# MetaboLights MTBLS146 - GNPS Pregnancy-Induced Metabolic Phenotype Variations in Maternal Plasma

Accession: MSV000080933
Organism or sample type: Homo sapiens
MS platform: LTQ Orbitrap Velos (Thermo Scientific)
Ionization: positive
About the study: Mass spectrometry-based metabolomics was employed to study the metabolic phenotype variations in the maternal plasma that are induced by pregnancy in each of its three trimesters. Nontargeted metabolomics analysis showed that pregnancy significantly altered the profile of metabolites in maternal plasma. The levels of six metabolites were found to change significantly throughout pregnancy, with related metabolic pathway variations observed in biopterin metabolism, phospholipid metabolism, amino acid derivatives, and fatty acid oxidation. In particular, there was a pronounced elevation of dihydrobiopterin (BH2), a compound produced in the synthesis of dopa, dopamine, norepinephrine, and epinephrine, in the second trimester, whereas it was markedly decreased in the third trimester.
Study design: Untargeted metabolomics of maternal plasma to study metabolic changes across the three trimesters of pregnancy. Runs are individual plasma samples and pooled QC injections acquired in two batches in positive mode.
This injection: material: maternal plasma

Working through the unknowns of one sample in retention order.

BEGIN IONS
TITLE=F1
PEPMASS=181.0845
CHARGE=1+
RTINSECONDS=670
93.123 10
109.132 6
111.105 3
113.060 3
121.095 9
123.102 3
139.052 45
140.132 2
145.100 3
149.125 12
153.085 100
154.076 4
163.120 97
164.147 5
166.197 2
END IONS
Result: Tentative composition C10H13O3+. This scan alone may not settle the call. Much of the strong signal is not assigned to this ion.

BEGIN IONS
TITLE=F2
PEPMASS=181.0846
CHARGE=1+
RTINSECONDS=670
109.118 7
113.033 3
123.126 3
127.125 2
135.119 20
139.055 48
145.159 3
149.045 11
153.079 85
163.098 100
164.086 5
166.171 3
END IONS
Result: Tentative composition C10H13O3+. This scan alone may not settle the call. Much of the strong signal is not assigned to this ion.

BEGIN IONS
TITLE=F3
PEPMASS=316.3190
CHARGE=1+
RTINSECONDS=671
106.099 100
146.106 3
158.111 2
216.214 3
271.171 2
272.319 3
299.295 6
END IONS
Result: Tentative composition C19H42NO2+. This scan alone may not settle the call. Much of the strong signal is not assigned to this ion.

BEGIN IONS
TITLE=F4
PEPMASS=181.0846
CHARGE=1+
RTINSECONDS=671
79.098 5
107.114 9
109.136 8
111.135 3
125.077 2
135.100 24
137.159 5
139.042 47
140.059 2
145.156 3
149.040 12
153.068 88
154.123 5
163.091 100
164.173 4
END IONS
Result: Tentative composition C10H13O3+. This scan alone may not settle the call. Much of the strong signal is not assigned to this ion.

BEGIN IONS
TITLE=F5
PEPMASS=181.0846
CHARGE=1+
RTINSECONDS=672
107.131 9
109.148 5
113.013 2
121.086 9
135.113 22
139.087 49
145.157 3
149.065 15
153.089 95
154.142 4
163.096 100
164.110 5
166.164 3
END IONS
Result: Tentative composition C10H13O3+. This scan alone may not settle the call. Much of the strong signal is not assigned to this ion.

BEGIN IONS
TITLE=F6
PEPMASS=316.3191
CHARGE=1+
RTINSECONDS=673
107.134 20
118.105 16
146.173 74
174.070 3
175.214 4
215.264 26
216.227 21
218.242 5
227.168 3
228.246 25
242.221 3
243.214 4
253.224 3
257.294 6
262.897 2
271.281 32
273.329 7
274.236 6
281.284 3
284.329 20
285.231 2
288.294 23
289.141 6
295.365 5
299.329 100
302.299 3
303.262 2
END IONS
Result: Tentative composition C19H42NO2+. This scan alone may not settle the call. Much of the strong signal is not assigned to this ion.

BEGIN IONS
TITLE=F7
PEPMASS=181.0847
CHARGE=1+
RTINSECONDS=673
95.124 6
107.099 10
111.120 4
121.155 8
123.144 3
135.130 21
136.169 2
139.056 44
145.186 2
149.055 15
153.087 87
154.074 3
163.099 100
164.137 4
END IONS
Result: Tentative composition C10H13O3+. This scan alone may not settle the call. Much of the strong signal is not assigned to this ion.

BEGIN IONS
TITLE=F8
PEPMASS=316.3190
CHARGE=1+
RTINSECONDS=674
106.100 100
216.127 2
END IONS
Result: Tentative composition C19H42NO2+. This scan alone may not settle the call. Much of the strong signal is not assigned to this ion.

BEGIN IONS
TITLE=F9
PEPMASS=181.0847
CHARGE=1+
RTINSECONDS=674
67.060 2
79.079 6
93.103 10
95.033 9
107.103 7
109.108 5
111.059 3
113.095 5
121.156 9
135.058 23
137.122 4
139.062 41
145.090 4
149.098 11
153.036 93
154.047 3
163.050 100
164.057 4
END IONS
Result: Tentative composition C10H13O3+. This scan alone may not settle the call. Much of the strong signal is not assigned to this ion.

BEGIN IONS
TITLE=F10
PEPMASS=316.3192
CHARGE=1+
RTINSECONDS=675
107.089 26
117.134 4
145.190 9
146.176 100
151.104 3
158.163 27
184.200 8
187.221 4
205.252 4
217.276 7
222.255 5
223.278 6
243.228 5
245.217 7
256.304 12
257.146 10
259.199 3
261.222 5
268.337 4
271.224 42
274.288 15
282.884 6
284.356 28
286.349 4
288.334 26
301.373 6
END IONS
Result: Tentative composition C19H42NO2+. This scan alone may not settle the call. Much of the strong signal is not assigned to this ion.

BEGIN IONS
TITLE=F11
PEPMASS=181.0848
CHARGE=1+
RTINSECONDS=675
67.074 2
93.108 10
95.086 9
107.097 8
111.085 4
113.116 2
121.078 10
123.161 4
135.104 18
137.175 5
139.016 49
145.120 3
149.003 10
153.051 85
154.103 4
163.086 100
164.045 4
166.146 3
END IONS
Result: Tentative composition C10H13O3+. This scan alone may not settle the call. Much of the strong signal is not assigned to this ion.

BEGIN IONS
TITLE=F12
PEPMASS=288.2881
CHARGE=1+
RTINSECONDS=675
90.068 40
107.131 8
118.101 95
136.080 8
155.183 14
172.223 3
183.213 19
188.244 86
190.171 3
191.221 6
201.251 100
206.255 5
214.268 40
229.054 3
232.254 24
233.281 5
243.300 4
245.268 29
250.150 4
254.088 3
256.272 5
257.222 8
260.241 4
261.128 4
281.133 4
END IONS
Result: Tentative composition C17H38NO2+. This scan alone may not settle the call. Much of the strong signal is not assigned to this ion.

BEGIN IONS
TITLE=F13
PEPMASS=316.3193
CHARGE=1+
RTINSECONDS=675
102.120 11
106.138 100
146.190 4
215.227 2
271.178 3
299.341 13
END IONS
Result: Tentative composition C19H42NO2+. This scan alone may not settle the call. Much of the strong signal is not assigned to this ion.

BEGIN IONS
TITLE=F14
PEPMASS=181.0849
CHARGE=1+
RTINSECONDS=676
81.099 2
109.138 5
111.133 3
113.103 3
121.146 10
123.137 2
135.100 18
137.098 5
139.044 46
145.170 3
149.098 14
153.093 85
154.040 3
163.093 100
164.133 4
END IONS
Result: Tentative composition C10H13O3+. This scan alone may not settle the call. Much of the strong signal is not assigned to this ion.

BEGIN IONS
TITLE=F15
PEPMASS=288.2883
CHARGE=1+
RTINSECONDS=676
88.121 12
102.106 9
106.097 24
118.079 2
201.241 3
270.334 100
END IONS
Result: Tentative composition C17H38NO2+. This scan alone may not settle the call. Much of the strong signal is not assigned to this ion.

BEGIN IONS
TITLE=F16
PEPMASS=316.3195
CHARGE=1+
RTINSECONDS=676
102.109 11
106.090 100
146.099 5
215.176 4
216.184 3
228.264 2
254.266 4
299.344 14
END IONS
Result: Tentative composition C19H42NO2+. This scan alone may not settle the call. Much of the strong signal is not assigned to this ion.

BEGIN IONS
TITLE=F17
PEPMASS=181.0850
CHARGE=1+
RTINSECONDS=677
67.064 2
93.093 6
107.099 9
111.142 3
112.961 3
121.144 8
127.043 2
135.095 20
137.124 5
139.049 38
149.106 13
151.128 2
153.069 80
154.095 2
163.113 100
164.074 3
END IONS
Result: Tentative composition C10H13O3+. This scan alone may not settle the call. Much of the strong signal is not assigned to this ion.

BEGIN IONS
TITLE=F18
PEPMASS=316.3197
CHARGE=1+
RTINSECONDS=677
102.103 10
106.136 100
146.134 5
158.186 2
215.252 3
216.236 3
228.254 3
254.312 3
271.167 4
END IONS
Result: Tentative composition C19H42NO2+. This scan alone may not settle the call. Much of the strong signal is not assigned to this ion.

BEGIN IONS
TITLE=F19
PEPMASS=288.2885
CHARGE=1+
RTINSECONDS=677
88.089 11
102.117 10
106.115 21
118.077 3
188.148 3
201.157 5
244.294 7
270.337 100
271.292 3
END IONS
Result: Tentative composition C17H38NO2+. This scan alone may not settle the call. Much of the strong signal is not assigned to this ion.
